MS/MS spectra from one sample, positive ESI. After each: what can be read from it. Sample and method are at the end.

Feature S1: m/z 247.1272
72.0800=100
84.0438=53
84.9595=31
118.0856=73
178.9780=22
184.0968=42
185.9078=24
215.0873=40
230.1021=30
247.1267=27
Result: Tentatively gamma-glutamylvaline, CC(C)C(NC(=O)CCC(N)C(=O)O)C(=O)O (C10H18N2O5, [M+H]+). Likely class: Carboxylic acids and derivatives. Confidence 0.66. Observed at 4.1 min.
Structure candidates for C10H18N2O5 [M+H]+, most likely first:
- gamma-glutamylvaline, CC(C)C(NC(=O)CCC(N)C(=O)O)C(=O)O: 0.66
- 2-amino-5-[[(1S)-1-carboxybutyl]amino]-5-oxopentanoic acid, CCCC(NC(=O)CCC(N)C(=O)O)C(=O)O: 0.04
- other: 0.30
Peaks:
- m/z 247.1267 precursor
- m/z 230.1021 C10H16NO5+ loss of NH3
- m/z 184.0968 C9H14NO3+ loss of CH5NO2
- m/z 118.0856 C5H12NO2+
- m/z 84.0438 C4H6NO+
- m/z 72.0800 C4H10N+

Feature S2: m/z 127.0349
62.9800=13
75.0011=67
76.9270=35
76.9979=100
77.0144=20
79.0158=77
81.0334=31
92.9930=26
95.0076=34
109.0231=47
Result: Reads as magnesium adduct ion (MgC3H7N2O2+). This scan alone may not settle the call. Confidence 0.69. Observed at 4.1 min.

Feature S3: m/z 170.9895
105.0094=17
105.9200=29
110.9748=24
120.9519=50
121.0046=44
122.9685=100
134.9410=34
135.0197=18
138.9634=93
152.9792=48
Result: Reads as inorganic or metal-containing ion. Confidence 0.80. Observed at 4.1 min.

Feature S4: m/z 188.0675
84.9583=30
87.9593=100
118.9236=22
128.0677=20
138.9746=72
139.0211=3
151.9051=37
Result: Best ion formula, uncertain: C9H11NNaO2+. Another ion of the same compound would help confirm this. Much of the strong signal is not assigned to this ion. Observed at 4.2 min.

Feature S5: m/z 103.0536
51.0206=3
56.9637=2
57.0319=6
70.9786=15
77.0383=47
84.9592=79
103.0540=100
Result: The ion is C8H7+. Possibly formed in the source. Observed at 4.2 min.

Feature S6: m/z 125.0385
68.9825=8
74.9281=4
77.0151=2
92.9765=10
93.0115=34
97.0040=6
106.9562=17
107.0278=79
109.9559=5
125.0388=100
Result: Reads as aluminium adduct ion (AlC2H10O4+). Confidence 0.79. Observed at 4.2 min.

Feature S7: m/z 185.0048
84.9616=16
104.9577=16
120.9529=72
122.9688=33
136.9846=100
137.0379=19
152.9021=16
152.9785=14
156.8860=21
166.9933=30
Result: Reads as inorganic or metal-containing ion. Confidence 0.80. Observed at 4.2 min.

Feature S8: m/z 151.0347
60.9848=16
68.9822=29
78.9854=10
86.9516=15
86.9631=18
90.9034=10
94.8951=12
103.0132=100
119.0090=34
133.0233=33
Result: Losses from the precursor: H2O to 133.0233, CH4O to 119.0090. Observed at 4.2 min.

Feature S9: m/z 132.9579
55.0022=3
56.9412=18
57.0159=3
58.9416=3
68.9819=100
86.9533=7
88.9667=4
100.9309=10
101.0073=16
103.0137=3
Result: Reads as inorganic or metal-containing ion. Confidence 0.80. Observed at 4.3 min.

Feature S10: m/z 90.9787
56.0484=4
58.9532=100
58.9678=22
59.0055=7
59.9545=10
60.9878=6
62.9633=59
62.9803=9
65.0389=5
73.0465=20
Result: Reads as inorganic or metal-containing ion. Confidence 0.80. Observed at 4.3 min.

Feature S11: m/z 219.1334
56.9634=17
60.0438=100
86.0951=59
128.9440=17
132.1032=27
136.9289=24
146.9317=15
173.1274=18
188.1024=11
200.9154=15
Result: [M+H]+ of C9H18N2O4; a weak lead is Serylleucine, CC(C)CC(NC(=O)C(N)CO)C(=O)O or something close to it. Likely class: Carboxylic acids and derivatives. Confidence 0.51. Observed at 4.3 min.
Structure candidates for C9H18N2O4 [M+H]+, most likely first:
- Serylleucine, CC(C)CC(NC(=O)C(N)CO)C(=O)O: 0.51
- CC(C)CC(NC(=O)C(O)CN)C(=O)O: 0.04
- other: 0.45
Peaks:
- m/z 173.1274 C8H17N2O2+ loss of CH2O2
- m/z 132.1032 C6H14NO2+ loss of C3H5NO2
- m/z 86.0951 C5H12N+
- m/z 60.0438 C2H6NO+

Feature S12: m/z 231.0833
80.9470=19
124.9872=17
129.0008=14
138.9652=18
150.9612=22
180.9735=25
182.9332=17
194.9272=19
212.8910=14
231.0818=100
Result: Not annotated. Observed at 4.3 min.

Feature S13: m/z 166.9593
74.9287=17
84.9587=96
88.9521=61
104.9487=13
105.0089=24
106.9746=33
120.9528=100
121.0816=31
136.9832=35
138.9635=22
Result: Reads as inorganic or metal-containing ion. This scan alone may not settle the call. Confidence 0.78. Observed at 4.4 min.

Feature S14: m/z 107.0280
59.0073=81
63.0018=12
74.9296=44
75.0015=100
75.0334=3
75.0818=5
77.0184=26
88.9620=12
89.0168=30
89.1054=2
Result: Losses from the precursor: H2O to 89.0168, CH2O to 77.0184, CH4O to 75.0015. Observed at 4.4 min.

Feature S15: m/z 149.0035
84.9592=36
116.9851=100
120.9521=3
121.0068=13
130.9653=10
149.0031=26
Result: Reads as inorganic or metal-containing ion. Confidence 0.80. Observed at 4.4 min.

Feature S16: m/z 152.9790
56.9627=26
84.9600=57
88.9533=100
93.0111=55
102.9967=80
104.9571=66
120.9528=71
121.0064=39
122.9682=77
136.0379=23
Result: Best ion formula, uncertain: C4H2NaO5+. Possibly formed in the source. Much of the strong signal is not assigned to this ion. Observed at 4.4 min.

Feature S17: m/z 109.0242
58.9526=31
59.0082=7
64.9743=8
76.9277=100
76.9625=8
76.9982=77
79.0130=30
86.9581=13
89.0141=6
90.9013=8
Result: Losses from the precursor: CH2O to 79.0130, CH4O to 76.9982. Observed at 4.4 min.

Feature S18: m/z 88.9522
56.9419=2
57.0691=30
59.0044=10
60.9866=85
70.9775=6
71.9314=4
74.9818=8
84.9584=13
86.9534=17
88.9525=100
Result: Reads as inorganic or metal-containing ion. Confidence 0.80. Observed at 4.4 min.

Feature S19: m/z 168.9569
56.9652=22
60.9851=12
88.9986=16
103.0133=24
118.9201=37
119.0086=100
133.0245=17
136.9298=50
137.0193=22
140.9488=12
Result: Reads as inorganic or metal-containing ion. Confidence 0.80. Observed at 4.5 min.

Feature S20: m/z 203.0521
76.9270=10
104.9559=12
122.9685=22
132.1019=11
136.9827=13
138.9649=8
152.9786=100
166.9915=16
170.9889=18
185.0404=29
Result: C6H12NaO6+; most likely C6H12O6 as [M+Na]+. No structure assigned. Much of the strong signal is not assigned to this ion. Observed at 4.5 min.

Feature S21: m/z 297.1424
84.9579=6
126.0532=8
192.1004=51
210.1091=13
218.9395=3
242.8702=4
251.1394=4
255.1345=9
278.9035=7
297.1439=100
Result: Best ion formula, uncertain: C14H21N2O5+. Confidence 0.55. Observed at 4.5 min.
Peaks:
- m/z 297.1439 precursor
- m/z 255.1345 C12H19N2O4+ loss of C2H2O
- m/z 251.1394 C13H19N2O3+ loss of CH2O2
- m/z 192.1004 C11H14NO2+
- m/z 126.0532 C6H8NO2+

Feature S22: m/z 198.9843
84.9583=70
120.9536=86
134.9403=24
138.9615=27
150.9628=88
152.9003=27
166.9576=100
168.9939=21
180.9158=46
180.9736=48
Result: Reads as inorganic or metal-containing ion. Confidence 0.80. Observed at 4.5 min.

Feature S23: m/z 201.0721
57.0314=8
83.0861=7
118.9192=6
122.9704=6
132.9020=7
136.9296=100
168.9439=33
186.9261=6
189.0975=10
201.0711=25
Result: Reads as inorganic or metal-containing ion. This scan alone may not settle the call. Confidence 0.78. Observed at 4.5 min.

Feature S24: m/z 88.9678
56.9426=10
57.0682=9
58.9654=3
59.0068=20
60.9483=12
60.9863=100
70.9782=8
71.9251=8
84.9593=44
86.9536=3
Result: Reads as inorganic or metal-containing ion. Confidence 0.80. Observed at 4.5 min.

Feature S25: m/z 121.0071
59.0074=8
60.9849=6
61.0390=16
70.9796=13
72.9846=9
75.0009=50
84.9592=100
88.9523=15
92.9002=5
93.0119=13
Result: Reads as inorganic or metal-containing ion. Confidence 0.80. Observed at 4.5 min.

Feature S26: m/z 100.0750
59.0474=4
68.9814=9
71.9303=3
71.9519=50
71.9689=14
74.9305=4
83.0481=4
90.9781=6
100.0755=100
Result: Best ion formula, uncertain: C5H10NO+. Observed at 4.5 min.

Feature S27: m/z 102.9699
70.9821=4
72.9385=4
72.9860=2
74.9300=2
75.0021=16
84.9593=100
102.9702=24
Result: Reads as inorganic or metal-containing ion. Confidence 0.80. Observed at 4.6 min.

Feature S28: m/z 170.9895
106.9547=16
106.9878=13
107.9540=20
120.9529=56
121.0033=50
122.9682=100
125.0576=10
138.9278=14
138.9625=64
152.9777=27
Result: Reads as inorganic or metal-containing ion. Confidence 0.80. Observed at 4.6 min.

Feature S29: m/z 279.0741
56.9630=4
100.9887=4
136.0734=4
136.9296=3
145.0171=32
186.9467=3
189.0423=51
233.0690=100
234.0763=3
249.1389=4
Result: Reads as metal adduct ion. Confidence 0.82. Observed at 4.7 min.

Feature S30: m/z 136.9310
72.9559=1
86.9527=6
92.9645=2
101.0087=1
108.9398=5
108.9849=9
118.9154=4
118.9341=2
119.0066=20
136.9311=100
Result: Reads as inorganic or metal-containing ion. This scan alone may not settle the call. Confidence 0.78. Observed at 4.7 min.

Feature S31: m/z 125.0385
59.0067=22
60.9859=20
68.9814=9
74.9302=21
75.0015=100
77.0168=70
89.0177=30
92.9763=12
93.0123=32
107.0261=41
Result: Reads as aluminium adduct ion (AlC2H10O4+). Confidence 0.68. Observed at 4.7 min.

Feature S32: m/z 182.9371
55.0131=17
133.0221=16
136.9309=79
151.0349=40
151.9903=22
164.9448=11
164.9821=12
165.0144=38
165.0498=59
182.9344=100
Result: Best ion formula, uncertain: C5H2ClNaO2P+. This scan alone may not settle the call. Observed at 4.7 min.

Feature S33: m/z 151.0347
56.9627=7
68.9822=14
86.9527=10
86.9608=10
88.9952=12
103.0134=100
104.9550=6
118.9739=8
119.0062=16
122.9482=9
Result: Formula candidates: C3H7N2O5+ 0.12. Observed at 4.7 min.

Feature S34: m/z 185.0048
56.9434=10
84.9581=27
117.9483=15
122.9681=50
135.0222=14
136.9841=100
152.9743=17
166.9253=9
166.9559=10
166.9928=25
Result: Reads as inorganic or metal-containing ion. Confidence 0.80. Observed at 4.7 min.

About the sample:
Species: Mus musculus
MS platform: 6545 Q-TOF LC/MS
Preparation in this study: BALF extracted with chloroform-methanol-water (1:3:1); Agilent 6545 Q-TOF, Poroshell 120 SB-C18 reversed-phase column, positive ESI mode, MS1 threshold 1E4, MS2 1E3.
Extract: chloroform-methanol-water (1:3:1)
Latitude and longitude as deposited: 40.00 N, 83.02 W
Material: bronchoalveolar lavage fluid
Health: ARDS
Treatment: ARDS, LPS
Data set: Untargeted metabolomics of mice BALF (treatment of ARDS with EVs) (POS mode 1E4 1E3)
Tags: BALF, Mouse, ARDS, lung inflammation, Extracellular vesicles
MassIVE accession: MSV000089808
